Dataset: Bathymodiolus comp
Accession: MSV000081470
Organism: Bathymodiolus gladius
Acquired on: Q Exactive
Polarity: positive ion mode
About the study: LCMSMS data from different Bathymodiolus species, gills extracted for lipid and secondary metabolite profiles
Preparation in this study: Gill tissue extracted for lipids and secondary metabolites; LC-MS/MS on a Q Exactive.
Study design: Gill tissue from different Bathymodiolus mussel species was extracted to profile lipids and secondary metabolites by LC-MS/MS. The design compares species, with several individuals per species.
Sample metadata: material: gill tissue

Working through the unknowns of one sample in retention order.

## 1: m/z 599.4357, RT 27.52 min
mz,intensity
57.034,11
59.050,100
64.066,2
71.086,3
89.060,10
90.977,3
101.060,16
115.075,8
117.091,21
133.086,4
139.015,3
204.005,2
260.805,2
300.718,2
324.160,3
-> Tentatively CC(O)COC(C)COC(C)COC(C)COC(C)COCC(C)OCC(C)OCC(C)OCC(C)OCC(C)O or a related isomer (C30H62O11, [M+H]+). Likely class: Organooxygen compounds. Estimated probability 0.52.
Structure candidates for C30H62O11 [M+H]+, most likely first: PPG (10), CC(O)COC(C)COC(C)COC(C)COC(C)COC(C)COC(C)COC(C)COC(C)COC(C)CO, p=30%; CC(O)COC(C)COC(C)COC(C)COC(C)COCC(C)OCC(C)OCC(C)OCC(C)OCC(C)O, p=13%; something else, p=57%
Annotated peaks: 117.091 C6H13O2+; 115.075 C6H11O2+; 101.060 C5H9O2+; 89.060 C4H9O2+; 59.050 C3H7O+; 57.034 C3H5O+

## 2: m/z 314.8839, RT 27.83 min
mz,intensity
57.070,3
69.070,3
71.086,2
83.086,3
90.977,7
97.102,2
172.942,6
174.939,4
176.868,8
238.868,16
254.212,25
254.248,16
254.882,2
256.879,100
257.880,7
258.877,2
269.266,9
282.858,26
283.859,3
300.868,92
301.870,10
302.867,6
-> Likely inorganic or metal-containing ion. Estimated probability 0.80.

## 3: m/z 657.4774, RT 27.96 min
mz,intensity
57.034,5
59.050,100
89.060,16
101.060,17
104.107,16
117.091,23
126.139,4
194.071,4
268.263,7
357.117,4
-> [M+H]+ of C33H68O12, probably PPG (11), CC(O)COC(C)COC(C)COC(C)COC(C)COC(C)COC(C)COC(C)COC(C)COC(C)COC(C)CO. Likely class: Organooxygen compounds. Estimated probability 0.89.
Structure candidates for C33H68O12 [M+H]+, most likely first: PPG (11), CC(O)COC(C)COC(C)COC(C)COC(C)COC(C)COC(C)COC(C)COC(C)COC(C)COC(C)CO, p=89%; something else, p=11%
Annotated peaks: 117.091 C6H13O2+; 101.060 C5H9O2+; 89.060 C4H9O2+ from *COC(C)CO; 59.050 C3H7O+; 57.034 C3H5O+

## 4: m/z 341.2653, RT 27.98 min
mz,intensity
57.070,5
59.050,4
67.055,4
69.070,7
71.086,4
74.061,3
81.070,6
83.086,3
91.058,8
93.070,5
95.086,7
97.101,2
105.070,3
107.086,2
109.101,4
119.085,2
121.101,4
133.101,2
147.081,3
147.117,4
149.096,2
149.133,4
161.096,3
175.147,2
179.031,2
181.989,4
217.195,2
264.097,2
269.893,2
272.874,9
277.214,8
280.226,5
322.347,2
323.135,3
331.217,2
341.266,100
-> Best ion formula, uncertain: C18H38NaO4+. Estimated probability 0.58.
Annotated peaks: 341.266 C18H38NaO4+ precursor; 217.195 C16H25+; 149.133 C11H17+; 147.117 C11H15+; 133.101 C10H13+; 121.101 C9H13+; 119.085 C9H11+; 109.101 C8H13+; 107.086 C8H11+; 105.070 C8H9+; 97.101 C7H13+; 95.086 C7H11+; 93.070 C7H9+; 83.086 C6H11+; 81.070 C6H9+; 71.086 C5H11+; 69.070 C5H9+; 67.055 C5H7+; 59.050 C3H7O+; 57.070 C4H9+

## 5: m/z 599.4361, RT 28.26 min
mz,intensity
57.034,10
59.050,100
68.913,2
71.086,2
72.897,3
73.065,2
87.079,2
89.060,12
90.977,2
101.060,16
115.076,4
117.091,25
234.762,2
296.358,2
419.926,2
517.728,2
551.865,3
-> Tentatively CC(O)COC(C)COC(C)COC(C)COC(C)COCC(C)OCC(C)OCC(C)OCC(C)OCC(C)O or a related isomer (C30H62O11, [M+H]+). Likely class: Organooxygen compounds. Estimated probability 0.52.
Structure candidates for C30H62O11 [M+H]+, most likely first: PPG (10), CC(O)COC(C)COC(C)COC(C)COC(C)COC(C)COC(C)COC(C)COC(C)COC(C)CO, p=30%; CC(O)COC(C)COC(C)COC(C)COC(C)COCC(C)OCC(C)OCC(C)OCC(C)OCC(C)O, p=13%; something else, p=57%
Annotated peaks: 117.091 C6H13O2+; 115.076 C6H11O2+; 101.060 C5H9O2+; 89.060 C4H9O2+; 59.050 C3H7O+; 57.034 C3H5O+

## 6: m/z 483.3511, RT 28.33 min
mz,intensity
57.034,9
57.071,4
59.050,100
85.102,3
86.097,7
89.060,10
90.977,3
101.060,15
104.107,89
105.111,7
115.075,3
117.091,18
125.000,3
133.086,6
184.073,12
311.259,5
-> Tentatively CC(O)COC(C)COC(C)COC(C)COCC(C)OCC(C)OCC(C)OCC(C)O or a related isomer (C24H50O9, [M+H]+). Likely class: Organooxygen compounds. Estimated probability 0.50.
Structure candidates for C24H50O9 [M+H]+, most likely first: PPG (8), CC(O)COC(C)COC(C)COC(C)COC(C)COC(C)COC(C)COC(C)CO, p=30%; CC(O)COC(C)COC(C)COC(C)COCC(C)OCC(C)OCC(C)OCC(C)O, p=9%; something else, p=61%
Annotated peaks: 184.073 C9H12O4+•; 133.086 C6H13O3+; 117.091 C6H13O2+; 101.060 C5H9O2+; 89.060 C4H9O2+; 59.050 C3H7O+; 57.034 C3H5O+

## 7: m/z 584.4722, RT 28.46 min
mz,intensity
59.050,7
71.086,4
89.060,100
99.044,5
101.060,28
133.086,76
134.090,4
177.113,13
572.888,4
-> Tentatively CCCCCCCCCCCCCCOCCOCCOCCOCCOCCOCCOCCOCCO or a related isomer (C30H62O9, [M+NH4]+). Estimated probability 0.52.
Structure candidates for C30H62O9 [M+NH4]+, most likely first: CCCCCCCCCCCCCCOCCOCCOCCOCCOCCOCCOCCOCCO, p=30%; CCCCCCCCCCCCOCC(C)OCC(C)OCCOCCOCCOCCOCCOCCO, p=8%; something else, p=62%
Annotated peaks: 177.113 C8H17O4+; 133.086 C6H13O3+; 101.060 C5H9O2+; 99.044 C5H7O2+; 89.060 C4H9O2+; 71.086 C5H11+; 59.050 C3H7O+

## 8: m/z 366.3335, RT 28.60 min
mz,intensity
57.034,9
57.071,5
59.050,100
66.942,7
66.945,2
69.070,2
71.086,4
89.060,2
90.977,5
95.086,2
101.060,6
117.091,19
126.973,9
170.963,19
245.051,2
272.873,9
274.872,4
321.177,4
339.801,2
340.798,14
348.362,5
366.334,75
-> C21H45NNaO2+; most likely C21H45NO2 as [M+Na]+. No structure assigned. This ion alone may not settle the call. Estimated probability 0.87.
Annotated peaks: 366.334 C21H45NNaO2+ precursor; 117.091 C6H13O2+; 101.060 C5H9O2+; 71.086 C5H11+; 59.050 C3H7O+; 57.071 C4H9+; 57.034 C3H5O+

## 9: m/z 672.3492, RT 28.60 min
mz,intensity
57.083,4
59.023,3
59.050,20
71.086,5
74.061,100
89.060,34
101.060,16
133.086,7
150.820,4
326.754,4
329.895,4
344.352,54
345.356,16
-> Low-mass fragments fit 101.060 C5H9O2+, 89.060 C4H9O2+, 74.061 C3H8NO+, 59.050 C3H7O+. No confident formula. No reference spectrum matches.

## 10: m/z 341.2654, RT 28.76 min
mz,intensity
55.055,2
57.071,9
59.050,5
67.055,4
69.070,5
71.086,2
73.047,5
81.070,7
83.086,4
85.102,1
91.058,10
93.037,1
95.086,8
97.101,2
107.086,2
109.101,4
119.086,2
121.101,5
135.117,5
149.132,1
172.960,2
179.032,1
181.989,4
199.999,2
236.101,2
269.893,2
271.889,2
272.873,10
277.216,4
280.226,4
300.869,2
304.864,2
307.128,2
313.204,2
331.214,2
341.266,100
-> Best ion formula, uncertain: C18H38NaO4+. Estimated probability 0.58.
Annotated peaks: 341.266 C18H38NaO4+ precursor; 135.117 C10H15+; 121.101 C9H13+; 119.086 C9H11+; 109.101 C8H13+; 107.086 C8H11+; 97.101 C7H13+; 95.086 C7H11+; 85.102 C6H13+; 83.086 C6H11+; 81.070 C6H9+; 71.086 C5H11+; 69.070 C5H9+; 67.055 C5H7+; 59.050 C3H7O+; 57.071 C4H9+; 55.055 C4H7+

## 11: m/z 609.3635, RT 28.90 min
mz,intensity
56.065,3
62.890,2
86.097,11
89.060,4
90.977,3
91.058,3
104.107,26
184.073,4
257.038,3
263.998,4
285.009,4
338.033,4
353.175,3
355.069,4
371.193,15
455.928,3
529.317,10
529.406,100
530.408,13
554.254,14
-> Low-mass fragments fit 104.107 C5H14NO+, 86.097 C5H12N+. No confident formula. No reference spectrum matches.

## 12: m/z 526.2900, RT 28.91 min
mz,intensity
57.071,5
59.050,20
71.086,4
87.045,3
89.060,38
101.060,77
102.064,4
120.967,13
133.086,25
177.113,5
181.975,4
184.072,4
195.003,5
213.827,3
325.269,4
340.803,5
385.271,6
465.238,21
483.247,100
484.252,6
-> Composition C25H46NNaO7P+; not identified further. Likely class: Glycerophospholipids. Estimated probability 0.95.
Annotated peaks: 465.238 C23H39NaO6P+ loss of C2H7NO; 195.003 C3H9NaO6P+; 101.060 C5H9O2+; 71.086 C5H11+; 59.050 C3H7O+; 57.071 C4H9+

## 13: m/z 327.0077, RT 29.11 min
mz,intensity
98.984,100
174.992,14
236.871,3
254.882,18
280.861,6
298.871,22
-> Best ion formula, uncertain: C9H19Cl3O4P+. Likely class: Organic phosphoric acids and derivatives. Estimated probability 0.66.
Structure candidates for C9H18Cl3O4P [M+H]+, most likely first: Tris(1-chloro-2-propyl)phosphate, CC(CCl)OP(=O)(OC(C)CCl)OC(C)CCl, p=22%; something else, p=78%

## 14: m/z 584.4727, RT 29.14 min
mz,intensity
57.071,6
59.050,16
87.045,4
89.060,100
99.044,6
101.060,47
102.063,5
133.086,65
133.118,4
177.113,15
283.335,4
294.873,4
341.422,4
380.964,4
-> Tentatively CCCCCCCCCCCCCCOCCOCCOCCOCCOCCOCCOCCOCCO or a related isomer (C30H62O9, [M+NH4]+). Likely class: Organooxygen compounds. Estimated probability 0.52.
Structure candidates for C30H62O9 [M+NH4]+, most likely first: CCCCCCCCCCCCCCOCCOCCOCCOCCOCCOCCOCCOCCO, p=30%; CCCCCCCCCCCCOCC(C)OCC(C)OCCOCCOCCOCCOCCOCCO, p=8%; something else, p=62%
Annotated peaks: 177.113 C8H17O4+; 133.086 C6H13O3+; 101.060 C5H9O2+; 99.044 C5H7O2+; 89.060 C4H9O2+; 59.050 C3H7O+; 57.071 C4H9+

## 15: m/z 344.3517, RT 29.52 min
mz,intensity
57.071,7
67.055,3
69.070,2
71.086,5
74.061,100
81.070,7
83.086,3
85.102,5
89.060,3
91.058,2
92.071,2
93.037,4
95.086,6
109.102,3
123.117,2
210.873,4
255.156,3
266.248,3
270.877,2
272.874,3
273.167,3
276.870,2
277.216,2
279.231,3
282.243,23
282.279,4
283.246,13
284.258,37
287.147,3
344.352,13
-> Best ion formula, uncertain: C21H46NO2+. Estimated probability 0.51.
Annotated peaks: 344.352 C21H46NO2+ precursor; 95.086 C7H11+; 85.102 C6H13+; 81.070 C6H9+; 74.061 C3H8NO+; 71.086 C5H11+; 57.071 C4H9+

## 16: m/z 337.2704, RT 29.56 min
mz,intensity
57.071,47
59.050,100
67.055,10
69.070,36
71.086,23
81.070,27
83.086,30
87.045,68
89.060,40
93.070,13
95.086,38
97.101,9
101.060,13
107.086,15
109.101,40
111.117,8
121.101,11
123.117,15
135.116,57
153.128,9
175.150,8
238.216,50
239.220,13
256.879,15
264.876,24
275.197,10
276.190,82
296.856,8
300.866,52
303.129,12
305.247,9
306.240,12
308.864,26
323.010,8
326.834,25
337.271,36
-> Low-mass fragments fit 123.117 C9H15+, 121.101 C9H13+, 111.117 C8H15+, 109.101 C8H13+, 107.086 C8H11+, 101.060 C5H9O2+, 97.101 C7H13+, 95.086 C7H11+, 93.070 C7H9+, 89.060 C4H9O2+, 87.045 C4H7O2+, 83.086 C6H11+, 81.070 C6H9+, 71.086 C5H11+, 69.070 C5H9+, 67.055 C5H7+. No confident formula. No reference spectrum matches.
